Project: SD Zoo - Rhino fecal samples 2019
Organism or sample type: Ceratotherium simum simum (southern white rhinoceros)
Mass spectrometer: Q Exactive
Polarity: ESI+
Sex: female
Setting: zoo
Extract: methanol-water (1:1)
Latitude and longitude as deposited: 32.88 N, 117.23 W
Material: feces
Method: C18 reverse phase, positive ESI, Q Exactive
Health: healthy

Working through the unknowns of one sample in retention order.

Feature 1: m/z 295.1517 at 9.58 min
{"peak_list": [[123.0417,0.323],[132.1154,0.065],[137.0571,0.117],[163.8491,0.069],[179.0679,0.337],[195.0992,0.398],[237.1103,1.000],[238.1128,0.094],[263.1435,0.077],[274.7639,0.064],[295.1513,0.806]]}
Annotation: C14H24NaO5+; most likely C14H24O5 as [M+Na]+. No structure assigned. Estimated probability 0.80.
Candidates for C14H24O5 [M+Na]+, with the chance of each: CC(CC1COC(C)(C)O1)C1OC(C)(C)OC1C=O (10%) | CC=CC1OC(C)(C)OC1C(O)C1COC(C)(C)O1 (5%) | not listed (85%)

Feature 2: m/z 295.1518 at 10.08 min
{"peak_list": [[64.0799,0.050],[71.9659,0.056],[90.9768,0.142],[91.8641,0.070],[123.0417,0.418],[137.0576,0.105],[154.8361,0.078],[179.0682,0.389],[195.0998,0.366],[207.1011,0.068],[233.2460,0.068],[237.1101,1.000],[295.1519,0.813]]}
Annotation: C14H24NaO5+; most likely C14H24O5 as [M+Na]+. No structure assigned. Estimated probability 0.81.
Candidates for C14H24O5 [M+Na]+, with the chance of each: CC(CC1COC(C)(C)O1)C1OC(C)(C)OC1C=O (10%) | CC=CC1OC(C)(C)OC1C(O)C1COC(C)(C)O1 (5%) | not listed (85%)

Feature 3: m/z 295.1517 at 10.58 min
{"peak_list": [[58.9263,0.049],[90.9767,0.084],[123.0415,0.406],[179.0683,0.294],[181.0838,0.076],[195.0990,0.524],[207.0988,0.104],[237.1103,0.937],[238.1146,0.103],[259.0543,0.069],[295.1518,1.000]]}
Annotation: C14H24NaO5+; most likely C14H24O5 as [M+Na]+. No structure assigned. Estimated probability 0.81.
Candidates for C14H24O5 [M+Na]+, with the chance of each: CC(CC1COC(C)(C)O1)C1OC(C)(C)OC1C=O (10%) | CC=CC1OC(C)(C)OC1C(O)C1COC(C)(C)O1 (5%) | not listed (85%)

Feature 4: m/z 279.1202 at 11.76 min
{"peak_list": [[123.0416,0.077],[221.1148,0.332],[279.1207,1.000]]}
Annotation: Tentative composition C13H20NaO5+. This scan alone may not settle the call. Estimated probability 0.70.

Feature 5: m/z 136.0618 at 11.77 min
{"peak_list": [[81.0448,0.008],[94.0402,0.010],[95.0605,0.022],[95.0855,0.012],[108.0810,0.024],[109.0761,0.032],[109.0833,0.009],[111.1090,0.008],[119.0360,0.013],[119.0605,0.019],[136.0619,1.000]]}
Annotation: Losses from the precursor: NH3 to 119.0360. Peaks explained: 119.0360 C5H3N4+, 94.0402 C4H4N3+. Ion formula C5H6N5+; adduct and structure open.

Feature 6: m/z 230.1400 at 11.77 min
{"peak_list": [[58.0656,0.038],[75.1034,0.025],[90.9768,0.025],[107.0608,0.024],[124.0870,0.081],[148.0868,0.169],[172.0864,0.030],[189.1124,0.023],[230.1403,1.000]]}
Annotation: C12H16N5+; most likely C12H15N5 as [M+H]+. No structure assigned. Estimated probability 0.89.
Candidates for C12H15N5 [M+H]+, with the chance of each: Cc1cc(Nc2nc(C)cc(C)n2)nc(C)n1 (in silico) (6%) | Cc1cc(C)nc(Nc2nc(C)cc(C)n2)n1 (5%) | Cc1cc(Nc2cc(C)nc(C)n2)nc(C)n1 (4%) | not listed (85%)

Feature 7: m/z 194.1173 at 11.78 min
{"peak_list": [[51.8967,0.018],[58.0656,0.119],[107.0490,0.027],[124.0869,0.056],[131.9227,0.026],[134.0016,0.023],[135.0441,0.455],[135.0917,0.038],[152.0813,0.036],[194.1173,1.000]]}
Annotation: Losses from the precursor: C3H9N to 135.0441. Assigned ions: 135.0441 C8H7O2+, 107.0490 C7H7O+, 58.0656 C3H8N+. Tentatively (4-carboxyphenyl)methyl-trimethylazanium, C[N+](C)(C)Cc1ccc(C(=O)O)cc1 (C11H16NO2, [M]+). Estimated probability 0.56.
Candidates for C11H16NO2 [M]+, with the chance of each: (4-carboxyphenyl)methyl-trimethylazanium, C[N+](C)(C)Cc1ccc(C(=O)O)cc1 (56%) | (3-carboxyphenyl)methyl-trimethylazanium, C[N+](C)(C)Cc1cccc(C(=O)O)c1 (6%) | not listed (38%)

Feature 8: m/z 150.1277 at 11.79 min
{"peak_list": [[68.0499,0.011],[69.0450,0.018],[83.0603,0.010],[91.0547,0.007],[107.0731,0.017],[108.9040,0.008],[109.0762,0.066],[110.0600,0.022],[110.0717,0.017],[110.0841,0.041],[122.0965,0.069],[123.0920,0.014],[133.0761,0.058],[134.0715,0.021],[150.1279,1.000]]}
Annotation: Losses from the precursor: C2H4 to 122.0965. Assigned ions: 122.0965 C8H12N+, 91.0547 C7H7+, 68.0499 C4H6N+. Ion formula C10H16N+; adduct and structure open.

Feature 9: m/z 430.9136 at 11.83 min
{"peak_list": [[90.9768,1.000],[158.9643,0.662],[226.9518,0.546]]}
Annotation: Likely salt cluster ion: C6H6O12Na7+. Estimated probability 0.84.

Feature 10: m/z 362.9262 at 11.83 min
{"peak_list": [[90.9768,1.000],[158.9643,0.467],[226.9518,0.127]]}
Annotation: Likely salt cluster ion: C5H5O10Na6+. Estimated probability 0.94.

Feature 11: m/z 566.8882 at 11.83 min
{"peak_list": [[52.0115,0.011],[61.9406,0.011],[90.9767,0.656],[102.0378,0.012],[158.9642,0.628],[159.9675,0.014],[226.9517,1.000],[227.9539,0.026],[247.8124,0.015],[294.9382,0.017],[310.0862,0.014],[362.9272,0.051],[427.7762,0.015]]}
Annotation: Reads as inorganic or metal-containing ion. Estimated probability 0.80.

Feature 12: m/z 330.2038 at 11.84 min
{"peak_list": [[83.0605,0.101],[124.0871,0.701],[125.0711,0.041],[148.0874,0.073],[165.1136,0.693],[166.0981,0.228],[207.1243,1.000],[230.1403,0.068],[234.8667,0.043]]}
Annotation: By mass alone: 166.0981 C8H12N3O+, 165.1136 C8H13N4+, 124.0871 C6H10N3+. Ranked ion formulas (unconfirmed): C16H24N7O+ (95% of fragment height). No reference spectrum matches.

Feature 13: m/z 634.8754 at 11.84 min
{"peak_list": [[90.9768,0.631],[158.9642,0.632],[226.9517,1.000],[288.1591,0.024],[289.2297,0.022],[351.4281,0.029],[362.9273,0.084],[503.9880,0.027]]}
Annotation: Reads as inorganic or metal-containing ion. Estimated probability 0.80.

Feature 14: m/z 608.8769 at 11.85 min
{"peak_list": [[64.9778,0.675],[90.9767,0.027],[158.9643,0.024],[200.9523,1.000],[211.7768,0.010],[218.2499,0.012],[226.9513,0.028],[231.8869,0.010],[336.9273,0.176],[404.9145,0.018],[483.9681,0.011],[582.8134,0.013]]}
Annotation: Reads as inorganic or metal-containing ion. Estimated probability 0.80.

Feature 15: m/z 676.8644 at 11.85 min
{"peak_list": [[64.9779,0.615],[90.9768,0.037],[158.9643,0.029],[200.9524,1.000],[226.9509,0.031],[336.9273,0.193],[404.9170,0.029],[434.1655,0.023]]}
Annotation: Reads as inorganic or metal-containing ion. Estimated probability 0.80.

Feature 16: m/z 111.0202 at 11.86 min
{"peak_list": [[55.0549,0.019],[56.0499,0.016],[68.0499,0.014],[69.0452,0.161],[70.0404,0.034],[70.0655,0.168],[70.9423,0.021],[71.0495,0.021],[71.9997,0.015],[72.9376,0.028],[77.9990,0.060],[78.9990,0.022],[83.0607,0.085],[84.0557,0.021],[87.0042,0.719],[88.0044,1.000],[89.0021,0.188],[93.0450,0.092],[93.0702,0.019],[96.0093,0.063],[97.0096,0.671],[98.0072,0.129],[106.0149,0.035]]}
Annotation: Formula: undetermined. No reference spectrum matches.
